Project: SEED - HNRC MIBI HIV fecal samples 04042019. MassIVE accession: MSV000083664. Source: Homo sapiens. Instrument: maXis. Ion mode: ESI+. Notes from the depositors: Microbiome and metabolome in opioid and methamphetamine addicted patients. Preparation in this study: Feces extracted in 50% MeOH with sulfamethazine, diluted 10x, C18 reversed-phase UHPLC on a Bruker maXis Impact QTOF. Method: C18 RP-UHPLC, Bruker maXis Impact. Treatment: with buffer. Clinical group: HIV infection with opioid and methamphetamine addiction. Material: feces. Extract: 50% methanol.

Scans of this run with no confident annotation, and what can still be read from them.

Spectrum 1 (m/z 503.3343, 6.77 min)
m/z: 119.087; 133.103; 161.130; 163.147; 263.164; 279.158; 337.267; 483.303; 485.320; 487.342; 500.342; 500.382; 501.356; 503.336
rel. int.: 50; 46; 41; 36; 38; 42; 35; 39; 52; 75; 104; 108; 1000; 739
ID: Ion formula probably C28H48NaO6+. A better scan would help confirm this. Some main peaks are unassigned, so the spectrum may be mixed.

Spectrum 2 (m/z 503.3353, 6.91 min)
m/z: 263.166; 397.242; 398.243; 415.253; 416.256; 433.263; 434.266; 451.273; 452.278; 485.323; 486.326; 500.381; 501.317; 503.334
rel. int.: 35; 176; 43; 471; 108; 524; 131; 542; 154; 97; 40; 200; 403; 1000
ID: Ion formula probably C28H48NaO6+. A better scan would help confirm this.

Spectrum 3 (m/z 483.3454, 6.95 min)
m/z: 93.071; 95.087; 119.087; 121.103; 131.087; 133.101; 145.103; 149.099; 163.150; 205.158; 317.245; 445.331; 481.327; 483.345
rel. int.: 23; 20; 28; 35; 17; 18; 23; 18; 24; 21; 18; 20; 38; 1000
ann: C7H9+; C7H11+; C9H11+; C9H13+; C10H11+; C10H13+; C11H13+; -; C12H19+; -; -; C28H45O4+; -; C31H47O4+ (precursor)
ID: Ion formula probably C31H47O4+.
